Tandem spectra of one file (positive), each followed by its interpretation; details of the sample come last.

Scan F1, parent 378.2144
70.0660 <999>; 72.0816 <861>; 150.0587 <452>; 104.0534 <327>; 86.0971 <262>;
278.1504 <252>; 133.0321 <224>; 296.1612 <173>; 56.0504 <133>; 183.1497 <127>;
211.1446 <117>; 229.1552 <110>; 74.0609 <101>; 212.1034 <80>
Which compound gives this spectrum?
Low-mass fragments fit 86.0971 C5H12N+. Often a marker: 86.0971 (leucine or isoleucine immonium); isomers are possible. No confident formula. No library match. RT 8.3 min.

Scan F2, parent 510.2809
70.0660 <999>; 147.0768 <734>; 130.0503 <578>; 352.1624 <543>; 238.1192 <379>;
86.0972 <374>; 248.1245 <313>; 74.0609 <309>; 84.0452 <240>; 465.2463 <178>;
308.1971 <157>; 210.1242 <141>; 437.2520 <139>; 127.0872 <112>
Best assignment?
Low-mass fragments fit 147.0768 C5H11N2O3+, 130.0503 C5H8NO3+, 127.0872 C6H11N2O+, 86.0972 C5H12N+, 84.0452 C4H6NO+. Often a marker: 86.0972 (leucine or isoleucine immonium), 84.0452 (glutamate or glutamine fragment); isomers are possible. No confident formula. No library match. RT 8.3 min.

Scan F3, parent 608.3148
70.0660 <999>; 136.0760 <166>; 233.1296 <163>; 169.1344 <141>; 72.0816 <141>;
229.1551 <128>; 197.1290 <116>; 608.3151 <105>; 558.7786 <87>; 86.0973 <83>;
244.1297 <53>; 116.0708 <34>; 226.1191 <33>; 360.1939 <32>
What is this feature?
Tentative composition C29H46N5O7S+. Another ion of the same compound would help confirm this. RT 8.3 min.
Peaks: 70.0660 = C4H8N+; 72.0816 = C4H10N+; 86.0973 = C5H12N+; 136.0760 = C8H10NO+; 169.1344 = C9H17N2O+; 197.1290 = C10H17N2O2+; 229.1551 = C11H21N2O3+; 233.1296 = C13H17N2O2+; 244.1297 = C10H18N3O4+; 608.3151 = C29H46N5O7S+ precursor

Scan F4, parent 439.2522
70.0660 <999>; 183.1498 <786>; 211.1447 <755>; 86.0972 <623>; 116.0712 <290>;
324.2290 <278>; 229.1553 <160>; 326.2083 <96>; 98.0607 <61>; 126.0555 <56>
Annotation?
Low-mass fragments fit 126.0555 C6H8NO2+, 116.0712 C5H10NO2+, 98.0607 C5H8NO+, 86.0972 C5H12N+. Often a marker: 86.0972 (leucine or isoleucine immonium); isomers are possible. No confident formula. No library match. RT 8.3 min.

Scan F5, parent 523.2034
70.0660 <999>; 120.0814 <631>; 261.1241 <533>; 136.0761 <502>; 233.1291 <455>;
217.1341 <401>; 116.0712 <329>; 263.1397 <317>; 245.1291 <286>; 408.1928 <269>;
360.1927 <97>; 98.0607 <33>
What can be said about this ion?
Low-mass fragments fit 136.0761 C8H10NO+, 120.0814 C8H10N+, 116.0712 C5H10NO2+. Often a marker: 136.0761 (tyrosine immonium), 120.0814 (phenylalanine immonium); isomers are possible. No confident formula. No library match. RT 8.3 min.

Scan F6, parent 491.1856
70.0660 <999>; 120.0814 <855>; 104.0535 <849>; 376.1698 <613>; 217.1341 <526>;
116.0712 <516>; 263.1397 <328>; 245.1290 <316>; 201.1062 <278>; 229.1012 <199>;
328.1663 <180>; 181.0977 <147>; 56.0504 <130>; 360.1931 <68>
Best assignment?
Low-mass fragments fit 120.0814 C8H10N+, 116.0712 C5H10NO2+. Often a marker: 120.0814 (phenylalanine immonium); isomers are possible. No confident formula. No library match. RT 8.3 min.

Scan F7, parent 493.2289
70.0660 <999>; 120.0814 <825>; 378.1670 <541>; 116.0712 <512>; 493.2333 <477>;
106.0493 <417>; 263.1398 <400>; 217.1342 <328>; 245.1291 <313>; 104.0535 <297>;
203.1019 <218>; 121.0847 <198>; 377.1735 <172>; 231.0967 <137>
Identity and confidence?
Low-mass fragments fit 120.0814 C8H10N+, 116.0712 C5H10NO2+. Often a marker: 120.0814 (phenylalanine immonium); isomers are possible. No confident formula. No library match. RT 8.4 min.

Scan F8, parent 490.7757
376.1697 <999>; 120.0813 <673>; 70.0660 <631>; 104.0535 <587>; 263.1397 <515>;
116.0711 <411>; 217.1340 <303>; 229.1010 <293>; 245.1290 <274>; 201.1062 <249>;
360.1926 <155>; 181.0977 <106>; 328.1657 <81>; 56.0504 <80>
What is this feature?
Low-mass fragments fit 120.0813 C8H10N+, 116.0711 C5H10NO2+. Often a marker: 120.0813 (phenylalanine immonium); isomers are possible. No confident formula. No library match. RT 8.4 min.

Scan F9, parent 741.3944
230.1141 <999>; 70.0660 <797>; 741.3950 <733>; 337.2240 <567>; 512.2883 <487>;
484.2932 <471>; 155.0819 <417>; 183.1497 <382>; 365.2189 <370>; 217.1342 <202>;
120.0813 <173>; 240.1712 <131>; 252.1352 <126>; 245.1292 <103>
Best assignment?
Tentatively CCC(C)C(NC(=O)C1CCCN1C(=O)CNC(=O)C1CCCN1C(=O)C(N)Cc1ccccc1)C(=O)N1CCCC1C(=O)NC(CC(N)=O)C(=O)O or a related isomer (C36H52N8O9, [M+H]+). RT 8.5 min.
Structure candidates for C36H52N8O9 [M+H]+, most likely first: CCC(C)C(NC(=O)C1CCCN1C(=O)CNC(=O)C1CCCN1C(=O)C(N)Cc1ccccc1)C(=O)N1CCCC1C(=O)NC(CC(N)=O)C(=O)O, p=0.38; something else, p=0.62
Peaks: 70.0660 = C4H8N+; 120.0813 = C8H10N+; 155.0819 = C7H11N2O2+; 183.1497 = C10H19N2O+; 217.1342 = C13H17N2O+; 230.1141 = C9H16N3O4+; 240.1712 = C12H22N3O2+; 245.1292 = C14H17N2O2+; 252.1352 = C12H18N3O3+; 741.3950 = C36H53N8O9+ precursor

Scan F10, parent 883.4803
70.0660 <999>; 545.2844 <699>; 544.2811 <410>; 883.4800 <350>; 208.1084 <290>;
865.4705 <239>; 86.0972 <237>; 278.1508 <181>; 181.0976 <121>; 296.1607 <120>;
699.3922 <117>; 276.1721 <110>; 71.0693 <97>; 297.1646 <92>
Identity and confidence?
Precursor loses H2O to 865.4705. Low-mass fragments fit 86.0972 C5H12N+. Often a marker: 86.0972 (leucine or isoleucine immonium); isomers are possible. No confident formula. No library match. RT 8.5 min.

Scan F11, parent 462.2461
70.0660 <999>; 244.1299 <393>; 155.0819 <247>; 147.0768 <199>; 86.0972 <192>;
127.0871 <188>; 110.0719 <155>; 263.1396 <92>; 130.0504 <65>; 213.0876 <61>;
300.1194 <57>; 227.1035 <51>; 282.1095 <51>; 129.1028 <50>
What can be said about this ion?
Low-mass fragments fit 155.0819 C7H11N2O2+, 147.0768 C5H11N2O3+, 130.0504 C5H8NO3+, 127.0871 C6H11N2O+, 110.0719 C5H8N3+, 86.0972 C5H12N+. Often a marker: 110.0719 (histidine immonium), 86.0972 (leucine or isoleucine immonium); isomers are possible. No confident formula. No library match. RT 8.5 min.

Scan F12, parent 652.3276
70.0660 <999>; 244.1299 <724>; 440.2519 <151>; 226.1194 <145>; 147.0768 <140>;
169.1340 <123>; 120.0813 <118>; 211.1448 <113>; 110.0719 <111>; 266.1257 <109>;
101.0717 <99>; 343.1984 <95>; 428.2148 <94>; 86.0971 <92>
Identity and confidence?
Low-mass fragments fit 169.1340 C9H17N2O+, 147.0768 C5H11N2O3+, 120.0813 C8H10N+, 110.0719 C5H8N3+, 101.0717 C4H9N2O+, 86.0971 C5H12N+. No confident formula. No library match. RT 8.5 min.

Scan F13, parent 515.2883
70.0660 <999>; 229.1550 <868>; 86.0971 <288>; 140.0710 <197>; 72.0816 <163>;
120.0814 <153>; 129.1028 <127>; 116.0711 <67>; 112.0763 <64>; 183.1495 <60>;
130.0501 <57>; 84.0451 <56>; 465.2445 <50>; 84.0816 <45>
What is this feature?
Ion C27H39N4O6+, likely [M+H]+ of C27H38N4O6; structure open. RT 8.6 min.
Peaks: 70.0660 = C4H8N+; 72.0816 = C4H10N+; 84.0451 = C4H6NO+; 84.0816 = C5H10N+; 86.0971 = C5H12N+; 112.0763 = C6H10NO+; 116.0711 = C5H10NO2+; 120.0814 = C8H10N+; 129.1028 = C6H13N2O+; 130.0501 = C5H8NO3+; 140.0710 = C7H10NO2+; 183.1495 = C10H19N2O+; 229.1550 = C11H21N2O3+

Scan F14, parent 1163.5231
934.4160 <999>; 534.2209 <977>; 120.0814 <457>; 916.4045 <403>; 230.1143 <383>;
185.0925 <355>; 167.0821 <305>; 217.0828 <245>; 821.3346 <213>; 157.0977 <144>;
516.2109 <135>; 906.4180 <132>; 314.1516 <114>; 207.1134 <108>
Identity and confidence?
Low-mass fragments fit 167.0821 C8H11N2O2+, 157.0977 C7H13N2O2+, 120.0814 C8H10N+. Often a marker: 120.0814 (phenylalanine immonium); isomers are possible. No confident formula. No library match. RT 8.7 min.

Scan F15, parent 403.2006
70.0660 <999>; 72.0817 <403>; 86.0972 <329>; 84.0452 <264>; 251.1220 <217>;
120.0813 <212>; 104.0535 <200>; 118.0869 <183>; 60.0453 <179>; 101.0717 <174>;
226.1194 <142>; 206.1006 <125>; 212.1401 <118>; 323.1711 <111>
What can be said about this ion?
Low-mass fragments fit 120.0813 C8H10N+, 118.0869 C5H12NO2+, 101.0717 C4H9N2O+, 86.0972 C5H12N+, 84.0452 C4H6NO+. Often a marker: 120.0813 (phenylalanine immonium), 86.0972 (leucine or isoleucine immonium), 84.0452 (glutamate or glutamine fragment); isomers are possible. No confident formula. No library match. RT 8.7 min.

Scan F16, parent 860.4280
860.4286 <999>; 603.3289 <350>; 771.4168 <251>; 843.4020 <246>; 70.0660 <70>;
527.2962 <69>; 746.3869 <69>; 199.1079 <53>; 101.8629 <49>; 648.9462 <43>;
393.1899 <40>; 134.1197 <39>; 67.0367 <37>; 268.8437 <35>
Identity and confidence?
Ion C41H59N9NaO10+, likely [M+Na]+ of C41H59N9O10; structure open. Another ion of the same compound would help confirm this. RT 8.7 min.
Peaks: 70.0660 = C4H8N+; 199.1079 = C9H15N2O3+; 843.4020 = C41H56N8NaO10+ loss of NH3; 860.4286 = C41H59N9NaO10+ precursor

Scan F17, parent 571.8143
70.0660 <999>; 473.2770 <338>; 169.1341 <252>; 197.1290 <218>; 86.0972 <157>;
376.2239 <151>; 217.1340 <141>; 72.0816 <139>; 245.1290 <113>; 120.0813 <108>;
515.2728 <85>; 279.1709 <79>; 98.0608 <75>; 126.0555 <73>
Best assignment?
Low-mass fragments fit 169.1341 C9H17N2O+, 126.0555 C6H8NO2+, 120.0813 C8H10N+, 98.0608 C5H8NO+, 86.0972 C5H12N+. Often a marker: 86.0972 (leucine or isoleucine immonium); isomers are possible. No confident formula. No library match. RT 8.8 min.

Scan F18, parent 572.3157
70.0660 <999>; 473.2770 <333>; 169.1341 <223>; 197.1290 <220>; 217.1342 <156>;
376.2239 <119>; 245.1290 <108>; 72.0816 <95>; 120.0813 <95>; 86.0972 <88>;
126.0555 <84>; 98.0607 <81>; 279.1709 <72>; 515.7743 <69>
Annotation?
Tentative composition C22H46N5O12+. This spectrum alone may not be enough to confirm it. RT 8.8 min.
Structure candidates for C22H42N4O12 [M+NH4]+, most likely first: [N-]=[N+]=NCCOCCOCCOCCOCCOCCOCCOCCOCCNC(=O)COCC(=O)O, p=0.12; something else, p=0.88
Peaks: 70.0660 = C4H8N+; 72.0816 = C4H10N+; 86.0972 = C5H12N+; 98.0607 = C5H8NO+; 120.0813 = C8H10N+; 126.0555 = C6H8NO2+; 169.1341 = C9H17N2O+; 197.1290 = C10H17N2O2+; 217.1342 = C13H17N2O+; 245.1290 = C14H17N2O2+; 279.1709 = C15H23N2O3+; 376.2239 = C20H30N3O4+

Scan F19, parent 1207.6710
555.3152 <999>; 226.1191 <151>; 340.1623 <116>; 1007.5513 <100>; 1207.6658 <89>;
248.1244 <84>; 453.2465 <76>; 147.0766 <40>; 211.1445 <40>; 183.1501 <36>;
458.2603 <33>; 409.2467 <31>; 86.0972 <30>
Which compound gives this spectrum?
Tentative composition C54H91N14O17+. Much of the strong signal is not assigned to this ion. RT 8.8 min.

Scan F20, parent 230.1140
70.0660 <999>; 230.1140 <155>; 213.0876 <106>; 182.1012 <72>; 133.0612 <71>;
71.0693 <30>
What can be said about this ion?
Tentatively prolylasparagine, NC(=O)CC(NC(=O)C1CCCN1)C(=O)O or a related isomer (C9H15N3O4, [M+H]+). Class: Peptidomimetics. RT 8.8 min.
Structure candidates for C9H15N3O4 [M+H]+, most likely first: prolylasparagine, NC(=O)CC(NC(=O)C1CCCN1)C(=O)O, p=0.69; something else, p=0.31
Peaks: 70.0660 = C4H8N+; 133.0612 = C4H9N2O3+ loss of C5H7NO; 213.0876 = C9H13N2O4+ loss of NH3; 230.1140 = C9H16N3O4+ precursor

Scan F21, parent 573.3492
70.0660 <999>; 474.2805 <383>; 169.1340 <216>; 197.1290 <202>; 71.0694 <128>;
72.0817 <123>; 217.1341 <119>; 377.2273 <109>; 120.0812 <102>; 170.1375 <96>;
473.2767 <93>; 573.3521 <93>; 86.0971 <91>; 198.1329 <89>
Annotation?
Low-mass fragments fit 169.1340 C9H17N2O+, 120.0812 C8H10N+, 86.0971 C5H12N+. No confident formula. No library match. RT 8.8 min.

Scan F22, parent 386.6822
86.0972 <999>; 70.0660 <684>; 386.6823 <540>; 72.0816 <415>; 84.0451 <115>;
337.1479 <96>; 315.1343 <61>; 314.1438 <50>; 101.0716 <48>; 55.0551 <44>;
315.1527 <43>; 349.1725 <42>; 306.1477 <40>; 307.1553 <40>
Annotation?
Low-mass fragments fit 86.0972 C5H12N+, 84.0451 C4H6NO+. Often a marker: 86.0972 (leucine or isoleucine immonium); isomers are possible. No confident formula. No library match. RT 8.8 min.

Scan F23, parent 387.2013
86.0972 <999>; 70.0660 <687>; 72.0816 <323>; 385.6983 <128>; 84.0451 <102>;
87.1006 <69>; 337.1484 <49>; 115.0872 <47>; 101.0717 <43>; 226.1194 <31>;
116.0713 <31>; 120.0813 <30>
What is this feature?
Tentative composition C18H28N4NaO4+. Another ion of the same compound would help confirm this. RT 8.8 min.
Peaks: 70.0660 = C4H8N+; 72.0816 = C4H10N+; 84.0451 = C4H6NO+; 86.0972 = C5H12N+; 101.0717 = C4H9N2O+; 115.0872 = C5H11N2O+

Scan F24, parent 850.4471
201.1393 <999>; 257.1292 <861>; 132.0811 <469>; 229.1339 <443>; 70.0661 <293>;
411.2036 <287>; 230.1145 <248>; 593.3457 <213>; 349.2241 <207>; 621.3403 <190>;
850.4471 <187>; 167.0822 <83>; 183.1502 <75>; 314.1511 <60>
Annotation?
Tentative composition C42H60N9O10+. RT 8.9 min.
Peaks: 70.0661 = C4H8N+; 132.0811 = C9H10N+; 167.0822 = C8H11N2O2+; 183.1502 = C10H19N2O+; 201.1393 = C13H17N2+; 229.1339 = C14H17N2O+; 230.1145 = C9H16N3O4+; 257.1292 = C15H17N2O2+; 314.1511 = C17H20N3O3+; 850.4471 = C42H60N9O10+ precursor

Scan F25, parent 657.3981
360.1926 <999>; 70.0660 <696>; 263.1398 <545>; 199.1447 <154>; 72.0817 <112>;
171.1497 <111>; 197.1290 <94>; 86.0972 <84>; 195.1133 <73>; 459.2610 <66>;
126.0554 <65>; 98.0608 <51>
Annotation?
Tentatively CC(C)C(N)C(=O)NC(C(=O)NC(C(=O)N1CCCC1C(=O)N1CCCC1C(=O)NC(Cc1ccccc1)C(=O)O)C(C)C)C(C)C or a related isomer (C34H52N6O7, [M+H]+). RT 8.9 min.
Structure candidates for C34H52N6O7 [M+H]+, most likely first: CC(C)C(N)C(=O)NC(C(=O)NC(C(=O)N1CCCC1C(=O)N1CCCC1C(=O)NC(Cc1ccccc1)C(=O)O)C(C)C)C(C)C, p=0.68; something else, p=0.32
Peaks: 70.0660 = C4H8N+; 72.0817 = C4H10N+; 86.0972 = C5H12N+; 98.0608 = C5H8NO+; 126.0554 = C6H8NO2+; 171.1497 = C9H19N2O+; 195.1133 = C10H15N2O2+; 197.1290 = C10H17N2O2+; 199.1447 = C10H19N2O2+; 263.1398 = C14H19N2O3+; 360.1926 = C19H26N3O4+; 459.2610 = C24H35N4O5+

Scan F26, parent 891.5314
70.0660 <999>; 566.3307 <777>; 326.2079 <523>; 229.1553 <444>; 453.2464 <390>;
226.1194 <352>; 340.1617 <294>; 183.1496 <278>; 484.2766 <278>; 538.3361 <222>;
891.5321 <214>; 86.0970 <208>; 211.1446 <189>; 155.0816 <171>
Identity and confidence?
Ion C42H71N10O11+, likely [M+H]+ of C42H70N10O11; structure open. RT 9.0 min.
Peaks: 70.0660 = C4H8N+; 86.0970 = C5H12N+; 155.0816 = C7H11N2O2+; 183.1496 = C10H19N2O+; 211.1446 = C11H19N2O2+; 226.1194 = C10H16N3O3+; 229.1553 = C11H21N2O3+; 326.2079 = C16H28N3O4+; 340.1617 = C13H26NO9+; 891.5321 = C42H71N10O11+ precursor

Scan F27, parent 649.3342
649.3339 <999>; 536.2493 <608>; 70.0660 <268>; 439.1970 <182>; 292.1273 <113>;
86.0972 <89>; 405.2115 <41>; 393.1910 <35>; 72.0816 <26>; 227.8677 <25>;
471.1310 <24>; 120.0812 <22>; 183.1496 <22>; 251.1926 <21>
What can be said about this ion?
Tentative composition C29H45N8O9+. This spectrum alone may not be enough to confirm it. RT 9.0 min.
Peaks: 70.0660 = C4H8N+; 72.0816 = C4H10N+; 86.0972 = C5H12N+; 405.2115 = C15H29N6O7+; 439.1970 = C22H31O9+; 536.2493 = C23H34N7O8+; 649.3339 = C29H45N8O9+ precursor

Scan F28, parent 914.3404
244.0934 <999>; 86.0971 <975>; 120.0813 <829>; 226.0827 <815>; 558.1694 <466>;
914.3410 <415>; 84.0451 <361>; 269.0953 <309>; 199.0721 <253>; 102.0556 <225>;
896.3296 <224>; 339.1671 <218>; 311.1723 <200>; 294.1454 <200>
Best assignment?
Precursor loses H2O to 896.3296. Low-mass fragments fit 120.0813 C8H10N+, 102.0556 C4H8NO2+, 86.0971 C5H12N+, 84.0451 C4H6NO+. Often a marker: 120.0813 (phenylalanine immonium), 86.0971 (leucine or isoleucine immonium), 84.0451 (glutamate or glutamine fragment); isomers are possible. No confident formula. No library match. RT 9.0 min.

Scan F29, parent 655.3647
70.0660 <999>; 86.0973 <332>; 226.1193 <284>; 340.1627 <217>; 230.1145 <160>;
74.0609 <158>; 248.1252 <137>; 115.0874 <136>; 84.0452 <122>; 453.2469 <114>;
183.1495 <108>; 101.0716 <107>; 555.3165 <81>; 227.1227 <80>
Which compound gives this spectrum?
Low-mass fragments fit 115.0874 C5H11N2O+, 101.0716 C4H9N2O+, 84.0452 C4H6NO+. No confident formula. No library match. RT 9.3 min.

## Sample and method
Species: Pseudomonas fluorescens
MS platform: Q Exactive
Preparation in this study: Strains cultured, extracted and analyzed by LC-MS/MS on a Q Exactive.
Strain: Pf3
Dataset: Tiny Earth JGI strains Batch 1
Keywords: Tiny Earth, JGI, Antibiotic Discovery
MassIVE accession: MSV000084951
